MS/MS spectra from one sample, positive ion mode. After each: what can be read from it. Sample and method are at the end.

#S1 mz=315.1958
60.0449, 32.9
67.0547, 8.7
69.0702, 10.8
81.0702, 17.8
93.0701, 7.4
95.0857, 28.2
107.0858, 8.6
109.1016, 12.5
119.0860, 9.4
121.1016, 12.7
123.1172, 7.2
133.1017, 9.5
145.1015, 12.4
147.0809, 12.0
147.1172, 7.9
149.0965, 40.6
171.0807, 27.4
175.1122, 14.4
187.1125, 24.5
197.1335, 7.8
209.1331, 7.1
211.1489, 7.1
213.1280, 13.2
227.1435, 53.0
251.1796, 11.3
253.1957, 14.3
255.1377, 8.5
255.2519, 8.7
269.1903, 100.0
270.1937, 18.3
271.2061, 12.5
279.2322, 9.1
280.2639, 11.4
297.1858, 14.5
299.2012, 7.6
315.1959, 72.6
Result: Tentatively CC(C)c1ccc2c(c1)C(=O)CC1C(C)(C(=O)O)CCCC21C or a related isomer (C20H26O3, [M+H]+). tR 4.6 min.
Possible structures for C20H26O3 [M+H]+ (probability): CC(C)c1ccc2c(c1)C(=O)CC1C(C)(C(=O)O)CCCC21C (0.38); CC(C)c1cc2c(cc1O)C1(C)CCCC3(C)C(=O)OC(C2)C31 (0.06); CC(C)c1cc2c(cc1O)C13CCCC(C)(COC1=O)C3CC2 (0.04); something else (0.52)
Peaks: 67.0547: C5H7+; 69.0702: C5H9+; 81.0702: C6H9+; 93.0701: C7H9+; 95.0857: C7H11+; 107.0858: C8H11+; 109.1016: C8H13+; 119.0860: C9H11+; 121.1016: C9H13+; 123.1172: C9H15+; 133.1017: C10H13+; 145.1015: C11H13+; 147.0809: C10H11O+; 147.1172: C11H15+; 149.0965: C10H13O+; 171.0807: C12H11O+; 175.1122: C12H15O+; 187.1125: C13H15O+; 197.1335: C15H17+; 209.1331: C16H17+; 211.1489: C16H19+; 213.1280: C15H17O+; 227.1435: C16H19O+; 251.1796: C19H23+; 253.1957: C19H25+; 255.1377: C17H19O2+; 269.1903: C19H25O+; 271.2061: C19H27O+; 297.1858: C20H25O2+; 315.1959: C20H27O3+ precursor

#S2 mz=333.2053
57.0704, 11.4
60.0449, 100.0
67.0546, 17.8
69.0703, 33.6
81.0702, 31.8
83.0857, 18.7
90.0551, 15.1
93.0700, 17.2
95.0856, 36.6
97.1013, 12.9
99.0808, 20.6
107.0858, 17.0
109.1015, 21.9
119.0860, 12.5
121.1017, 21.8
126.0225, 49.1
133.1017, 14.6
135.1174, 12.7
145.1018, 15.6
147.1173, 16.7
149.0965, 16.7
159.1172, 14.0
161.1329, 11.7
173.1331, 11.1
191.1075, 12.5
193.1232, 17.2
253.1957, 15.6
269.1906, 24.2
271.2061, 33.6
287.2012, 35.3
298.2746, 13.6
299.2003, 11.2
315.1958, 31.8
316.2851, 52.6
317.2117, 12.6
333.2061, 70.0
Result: Ion formula C20H29O4+; adduct and structure open. tR 4.6 min.
Possible structures for C20H28O4 [M+H]+ (probability): Gibberellin A12, C=C1CC23CC1CCC2C1(C)CCCC(C)(C(=O)O)C1C3C(=O)O (0.07); C=C1C(=O)C23CCC4C(C)(C(=O)O)CCCC4(C)C2CCC1(O)C3 (0.04); something else (0.89)
Peaks: 57.0704: C4H9+; 67.0546: C5H7+; 69.0703: C5H9+; 81.0702: C6H9+; 83.0857: C6H11+; 93.0700: C7H9+; 95.0856: C7H11+; 97.1013: C7H13+; 99.0808: C6H11O+; 107.0858: C8H11+; 109.1015: C8H13+; 119.0860: C9H11+; 121.1017: C9H13+; 133.1017: C10H13+; 135.1174: C10H15+; 145.1018: C11H13+; 147.1173: C11H15+; 149.0965: C10H13O+; 159.1172: C12H15+; 161.1329: C12H17+; 173.1331: C13H17+; 191.1075: C12H15O2+; 193.1232: C12H17O2+; 253.1957: C19H25+; 269.1906: C19H25O+; 271.2061: C19H27O+; 287.2012: C19H27O2+; 315.1958: C20H27O3+; 333.2061: C20H29O4+ precursor

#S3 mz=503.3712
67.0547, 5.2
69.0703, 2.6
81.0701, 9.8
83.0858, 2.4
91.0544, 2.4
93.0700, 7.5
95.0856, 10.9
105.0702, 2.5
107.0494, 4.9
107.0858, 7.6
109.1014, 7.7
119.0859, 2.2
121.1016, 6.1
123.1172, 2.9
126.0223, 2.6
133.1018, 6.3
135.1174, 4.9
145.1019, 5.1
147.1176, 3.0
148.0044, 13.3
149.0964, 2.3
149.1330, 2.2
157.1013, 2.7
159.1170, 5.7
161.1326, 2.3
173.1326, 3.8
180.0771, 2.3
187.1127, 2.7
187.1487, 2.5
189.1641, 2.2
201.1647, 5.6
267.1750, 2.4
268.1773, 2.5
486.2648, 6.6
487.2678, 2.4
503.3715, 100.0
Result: By mass alone: 173.1326 C13H17+, 161.1326 C12H17+, 159.1170 C12H15+, 157.1013 C12H13+, 149.1330 C11H17+, 149.0964 C10H13O+, 147.1176 C11H15+, 145.1019 C11H13+, 135.1174 C10H15+, 133.1018 C10H13+, 123.1172 C9H15+, 121.1016 C9H13+, 119.0859 C9H11+, 109.1014 C8H13+, 107.0858 C8H11+, 107.0494 C7H7O+, 105.0702 C8H9+, 95.0856 C7H11+, 93.0700 C7H9+, 91.0544 C7H7+, 83.0858 C6H11+, 81.0701 C6H9+, 69.0703 C5H9+, 67.0547 C5H7+. Possible markers: 91.0544 (benzyl or tropylium). tR 4.6 min.

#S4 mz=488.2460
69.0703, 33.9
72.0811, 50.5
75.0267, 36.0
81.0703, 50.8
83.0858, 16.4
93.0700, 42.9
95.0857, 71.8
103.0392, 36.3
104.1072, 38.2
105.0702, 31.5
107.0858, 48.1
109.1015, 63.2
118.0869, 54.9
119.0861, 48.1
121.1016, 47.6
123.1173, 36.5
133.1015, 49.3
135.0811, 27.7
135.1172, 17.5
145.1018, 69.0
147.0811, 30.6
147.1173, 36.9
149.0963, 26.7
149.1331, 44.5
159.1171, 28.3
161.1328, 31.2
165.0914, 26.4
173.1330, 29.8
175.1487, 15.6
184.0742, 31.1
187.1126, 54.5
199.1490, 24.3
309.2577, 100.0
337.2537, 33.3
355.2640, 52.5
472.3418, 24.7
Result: By mass alone: 173.1330 C13H17+, 161.1328 C12H17+, 159.1171 C12H15+, 149.1331 C11H17+, 147.1173 C11H15+, 145.1018 C11H13+, 135.1172 C10H15+, 135.0811 C9H11O+, 133.1015 C10H13+, 123.1173 C9H15+, 121.1016 C9H13+, 119.0861 C9H11+, 118.0869 C5H12NO2+, 109.1015 C8H13+, 107.0858 C8H11+, 105.0702 C8H9+, 104.1072 C5H14NO+, 103.0392 C4H7O3+, 95.0857 C7H11+, 93.0700 C7H9+, 83.0858 C6H11+, 81.0703 C6H9+, 72.0811 C4H10N+, 69.0703 C5H9+. Possible markers: 104.1072 (choline). Tentative formulas, best first: C27H38NO5S+ (score 0.32, explains 100%). tR 4.6 min.

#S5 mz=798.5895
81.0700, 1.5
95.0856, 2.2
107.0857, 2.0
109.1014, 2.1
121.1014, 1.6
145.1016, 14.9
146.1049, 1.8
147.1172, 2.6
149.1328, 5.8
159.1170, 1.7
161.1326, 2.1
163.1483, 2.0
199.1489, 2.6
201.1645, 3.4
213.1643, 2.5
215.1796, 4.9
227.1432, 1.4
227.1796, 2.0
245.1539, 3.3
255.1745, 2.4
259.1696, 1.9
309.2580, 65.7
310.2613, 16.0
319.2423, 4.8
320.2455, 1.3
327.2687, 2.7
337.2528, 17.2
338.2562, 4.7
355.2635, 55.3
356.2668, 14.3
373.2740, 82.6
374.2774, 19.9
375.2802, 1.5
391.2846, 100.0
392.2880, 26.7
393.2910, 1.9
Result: Likely 12-Ketolithocholic acid, CC(CCC(=O)O)C1CCC2C3CCC4CC(O)CCC4(C)C3CC(=O)C12C or a close isomer (C24H38O4, [2M+NH4]+). Another ion of the same compound would help confirm this. tR 4.7 min.
Peaks: 145.1016: C11H13+; 149.1328: C11H17+; 215.1796: C16H23+; 309.2580: C23H33+; 319.2423: C24H31+; 337.2528: C24H33O+; 355.2635: C24H35O2+; 373.2740: C24H37O3+; 391.2846: C24H39O4+

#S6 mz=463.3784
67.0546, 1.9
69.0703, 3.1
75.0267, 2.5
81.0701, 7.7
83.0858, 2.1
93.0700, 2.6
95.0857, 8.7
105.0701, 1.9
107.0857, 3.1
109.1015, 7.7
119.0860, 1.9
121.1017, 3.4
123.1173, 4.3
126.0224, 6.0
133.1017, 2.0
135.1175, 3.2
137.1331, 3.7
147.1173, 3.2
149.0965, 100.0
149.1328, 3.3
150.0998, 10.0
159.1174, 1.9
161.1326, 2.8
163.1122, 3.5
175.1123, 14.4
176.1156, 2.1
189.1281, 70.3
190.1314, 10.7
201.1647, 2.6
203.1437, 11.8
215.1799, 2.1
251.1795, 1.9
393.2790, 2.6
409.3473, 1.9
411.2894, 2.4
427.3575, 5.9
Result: Likely formula C29H50O4 ([M+H]+, ion C29H51O4+). Likely class: Prenol lipids. tR 4.7 min.
Peaks: 81.0701: C6H9+; 95.0857: C7H11+; 109.1015: C8H13+; 123.1173: C9H15+; 149.0965: C10H13O+; 175.1123: C12H15O+; 189.1281: C13H17O+; 203.1437: C14H19O+; 427.3575: C29H47O2+

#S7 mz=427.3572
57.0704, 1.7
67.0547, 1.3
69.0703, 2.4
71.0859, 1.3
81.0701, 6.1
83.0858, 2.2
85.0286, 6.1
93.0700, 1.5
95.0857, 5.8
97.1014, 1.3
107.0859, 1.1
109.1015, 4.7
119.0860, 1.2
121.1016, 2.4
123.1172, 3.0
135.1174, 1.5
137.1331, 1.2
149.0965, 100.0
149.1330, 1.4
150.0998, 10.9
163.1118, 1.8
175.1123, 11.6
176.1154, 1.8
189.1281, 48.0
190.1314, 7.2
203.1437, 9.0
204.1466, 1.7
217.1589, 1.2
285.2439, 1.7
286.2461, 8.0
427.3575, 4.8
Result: Likely formula C29H46O2 ([M+H]+, ion C29H47O2+). Likely class: Prenol lipids. tR 4.7 min.
Possible structures for C29H46O2 [M+H]+ (probability): CC(C)=CCCC(C)=CCCC(C)CCCC1(C)CCc2c(C)c(O)c(C)c(C)c2O1 (0.14); CC(=CCCC1(C)CCc2c(C)cc(C)c(C)c2O1)CCC=C(C)CCCC(C)CO (in silico) (0.09); something else (0.77)
Peaks: 81.0701: C6H9+; 85.0286: C4H5O2+; 95.0857: C7H11+; 109.1015: C8H13+; 149.0965: C10H13O+; 175.1123: C12H15O+; 189.1281: C13H17O+; 203.1437: C14H19O+; 427.3575: C29H47O2+ precursor

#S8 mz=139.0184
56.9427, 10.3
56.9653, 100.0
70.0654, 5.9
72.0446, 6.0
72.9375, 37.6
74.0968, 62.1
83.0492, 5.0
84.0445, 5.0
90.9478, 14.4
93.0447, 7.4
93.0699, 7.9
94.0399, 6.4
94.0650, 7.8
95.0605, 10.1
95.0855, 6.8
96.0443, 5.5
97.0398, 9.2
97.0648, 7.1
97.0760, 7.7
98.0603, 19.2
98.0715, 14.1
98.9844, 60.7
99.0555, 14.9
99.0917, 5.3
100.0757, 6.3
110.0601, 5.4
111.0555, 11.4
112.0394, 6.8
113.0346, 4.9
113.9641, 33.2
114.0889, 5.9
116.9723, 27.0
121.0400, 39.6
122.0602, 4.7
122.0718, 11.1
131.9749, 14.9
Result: By mass alone: 94.0399 C4H4N3+, 93.0447 C5H5N2+. tR 4.7 min.

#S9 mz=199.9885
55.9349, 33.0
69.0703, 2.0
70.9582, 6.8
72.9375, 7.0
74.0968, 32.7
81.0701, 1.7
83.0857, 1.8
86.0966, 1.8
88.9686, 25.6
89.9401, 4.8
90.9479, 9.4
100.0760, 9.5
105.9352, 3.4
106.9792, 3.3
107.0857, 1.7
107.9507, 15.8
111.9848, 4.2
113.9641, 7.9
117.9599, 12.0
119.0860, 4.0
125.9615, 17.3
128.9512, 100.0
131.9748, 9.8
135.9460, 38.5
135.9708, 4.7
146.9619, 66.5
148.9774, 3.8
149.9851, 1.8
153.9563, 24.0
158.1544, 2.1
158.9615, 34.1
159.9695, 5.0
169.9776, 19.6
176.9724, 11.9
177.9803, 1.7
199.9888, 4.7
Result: Likely inorganic or metal-containing ion. tR 4.8 min.

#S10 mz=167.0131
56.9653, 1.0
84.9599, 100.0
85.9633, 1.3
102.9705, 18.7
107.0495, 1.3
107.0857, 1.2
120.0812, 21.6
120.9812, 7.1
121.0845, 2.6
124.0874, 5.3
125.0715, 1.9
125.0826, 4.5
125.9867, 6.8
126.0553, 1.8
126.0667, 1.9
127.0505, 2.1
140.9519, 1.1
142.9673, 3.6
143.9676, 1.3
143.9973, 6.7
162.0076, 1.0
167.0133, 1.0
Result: Probably not a sample metabolite as such: calcium adduct ion, CaC5H7N2O2+. tR 4.8 min.

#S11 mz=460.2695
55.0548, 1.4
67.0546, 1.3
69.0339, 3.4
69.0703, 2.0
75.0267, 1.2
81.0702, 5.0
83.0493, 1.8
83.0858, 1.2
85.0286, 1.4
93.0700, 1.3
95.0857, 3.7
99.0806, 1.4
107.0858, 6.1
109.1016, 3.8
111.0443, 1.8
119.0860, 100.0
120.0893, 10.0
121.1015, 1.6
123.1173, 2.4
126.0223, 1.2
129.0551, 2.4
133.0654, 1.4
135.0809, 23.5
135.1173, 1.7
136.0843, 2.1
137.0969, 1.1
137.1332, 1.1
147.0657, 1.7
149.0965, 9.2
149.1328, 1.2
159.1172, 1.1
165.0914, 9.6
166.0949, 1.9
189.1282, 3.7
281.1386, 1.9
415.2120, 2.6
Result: Likely formula C26H34O6 ([M+NH4]+, ion C26H38NO6+). This scan alone may not settle the call. tR 4.8 min.
Peaks: 81.0702: C6H9+; 107.0858: C8H11+; 119.0860: C9H11+; 135.0809: C9H11O+; 149.0965: C10H13O+; 165.0914: C10H13O2+

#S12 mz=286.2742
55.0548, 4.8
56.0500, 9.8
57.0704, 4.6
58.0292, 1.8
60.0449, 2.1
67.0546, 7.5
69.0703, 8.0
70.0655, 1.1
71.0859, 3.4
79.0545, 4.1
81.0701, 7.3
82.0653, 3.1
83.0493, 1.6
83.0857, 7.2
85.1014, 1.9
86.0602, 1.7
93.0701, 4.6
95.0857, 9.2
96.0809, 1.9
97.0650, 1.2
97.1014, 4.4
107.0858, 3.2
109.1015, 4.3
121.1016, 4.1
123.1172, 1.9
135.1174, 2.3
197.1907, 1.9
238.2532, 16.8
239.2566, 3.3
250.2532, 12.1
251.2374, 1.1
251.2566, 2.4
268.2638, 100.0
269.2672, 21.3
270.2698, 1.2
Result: Likely formula C17H35NO2 ([M+H]+, ion C17H36NO2+). tR 4.8 min.
Peaks: 55.0548: C4H7+; 56.0500: C3H6N+; 57.0704: C4H9+; 67.0546: C5H7+; 69.0703: C5H9+; 79.0545: C6H7+; 81.0701: C6H9+; 83.0857: C6H11+; 93.0701: C7H9+; 95.0857: C7H11+; 97.1014: C7H13+; 109.1015: C8H13+; 121.1016: C9H13+; 238.2532: C16H32N+; 250.2532: C17H32N+; 268.2638: C17H34NO+

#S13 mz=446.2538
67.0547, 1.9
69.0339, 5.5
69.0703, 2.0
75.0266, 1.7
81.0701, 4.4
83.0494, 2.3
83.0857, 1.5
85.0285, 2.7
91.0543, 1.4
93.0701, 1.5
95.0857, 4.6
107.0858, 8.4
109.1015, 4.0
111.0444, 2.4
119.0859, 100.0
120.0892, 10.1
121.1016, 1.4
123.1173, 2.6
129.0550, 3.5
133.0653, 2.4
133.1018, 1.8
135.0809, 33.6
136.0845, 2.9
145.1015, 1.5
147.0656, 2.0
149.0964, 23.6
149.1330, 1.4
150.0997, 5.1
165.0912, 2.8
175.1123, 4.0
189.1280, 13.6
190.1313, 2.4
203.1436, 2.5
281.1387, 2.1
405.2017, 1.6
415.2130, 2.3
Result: Likely formula C25H32O6 ([M+NH4]+, ion C25H36NO6+). This scan alone may not settle the call. tR 4.8 min.
Possible structures for C25H32O6 [M+NH4]+ (probability): Cc1ccc(C2OC(C(O)CO)C3OC(c4ccc(C)c(C)c4)OC(C)C3O2)cc1C (0.12); Cc1ccc(C2OC3COC(c4ccc(C(C)C)cc4)OC3C(C(O)CO)O2)cc1C (0.08); Cc1ccc(C2OCC3OC(c4ccc(C(C)C)cc4)OC(C(O)CO)C3O2)cc1C (0.05); something else (0.75)
Peaks: 69.0339: C4H5O+; 81.0701: C6H9+; 95.0857: C7H11+; 107.0858: C8H11+; 119.0859: C9H11+; 135.0809: C9H11O+; 149.0964: C10H13O+; 175.1123: C12H15O+; 189.1280: C13H17O+

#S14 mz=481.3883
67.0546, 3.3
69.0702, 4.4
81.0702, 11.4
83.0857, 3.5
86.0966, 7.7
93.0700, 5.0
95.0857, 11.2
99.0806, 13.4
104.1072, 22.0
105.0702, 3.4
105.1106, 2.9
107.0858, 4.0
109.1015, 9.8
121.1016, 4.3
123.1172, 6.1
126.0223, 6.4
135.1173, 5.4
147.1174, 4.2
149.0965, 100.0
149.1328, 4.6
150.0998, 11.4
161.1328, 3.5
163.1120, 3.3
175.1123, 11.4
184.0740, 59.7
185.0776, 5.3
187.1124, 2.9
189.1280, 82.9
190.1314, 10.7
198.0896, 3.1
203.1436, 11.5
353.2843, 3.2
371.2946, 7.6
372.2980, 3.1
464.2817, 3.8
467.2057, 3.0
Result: By mass alone: 149.0965 C10H13O+, 135.1173 C10H15+, 123.1172 C9H15+, 109.1015 C8H13+, 104.1072 C5H14NO+, 99.0806 C6H11O+, 95.0857 C7H11+, 93.0700 C7H9+, 86.0966 C5H12N+, 81.0702 C6H9+. Possible markers: 104.1072 (choline). tR 4.8 min.

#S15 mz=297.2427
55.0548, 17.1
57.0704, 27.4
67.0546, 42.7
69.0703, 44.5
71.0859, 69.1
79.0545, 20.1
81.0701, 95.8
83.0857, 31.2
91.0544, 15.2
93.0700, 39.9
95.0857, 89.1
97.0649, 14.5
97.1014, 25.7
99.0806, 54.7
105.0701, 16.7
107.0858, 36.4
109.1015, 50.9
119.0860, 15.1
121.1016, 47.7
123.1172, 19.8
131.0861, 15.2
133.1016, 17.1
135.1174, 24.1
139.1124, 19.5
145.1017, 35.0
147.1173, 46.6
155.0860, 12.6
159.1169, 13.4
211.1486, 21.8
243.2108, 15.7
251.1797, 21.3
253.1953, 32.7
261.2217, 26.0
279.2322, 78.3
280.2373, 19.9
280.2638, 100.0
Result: Ion formula C18H33O3+; adduct and structure open. tR 4.9 min.
Peaks: 55.0548: C4H7+; 57.0704: C4H9+; 67.0546: C5H7+; 69.0703: C5H9+; 71.0859: C5H11+; 79.0545: C6H7+; 81.0701: C6H9+; 83.0857: C6H11+; 91.0544: C7H7+; 93.0700: C7H9+; 95.0857: C7H11+; 97.0649: C6H9O+; 97.1014: C7H13+; 99.0806: C6H11O+; 105.0701: C8H9+; 107.0858: C8H11+; 109.1015: C8H13+; 119.0860: C9H11+; 121.1016: C9H13+; 123.1172: C9H15+; 131.0861: C10H11+; 133.1016: C10H13+; 135.1174: C10H15+; 139.1124: C9H15O+; 145.1017: C11H13+; 147.1173: C11H15+; 159.1169: C12H15+; 243.2108: C18H27+; 261.2217: C18H29O+; 279.2322: C18H31O2+

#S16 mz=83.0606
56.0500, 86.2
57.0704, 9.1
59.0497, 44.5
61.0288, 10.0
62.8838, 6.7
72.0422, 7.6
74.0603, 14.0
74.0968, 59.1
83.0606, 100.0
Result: Tentatively Fomepizole, Cc1cn[nH]c1 (C4H6N2, [M+H]+). tR 4.9 min.

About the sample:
Source: Mus musculus
MS platform: Q-Exactive
Preparation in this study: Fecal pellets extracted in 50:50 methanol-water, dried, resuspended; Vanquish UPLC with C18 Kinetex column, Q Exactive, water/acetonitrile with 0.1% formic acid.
Material: feces
Dataset: assorted dataset
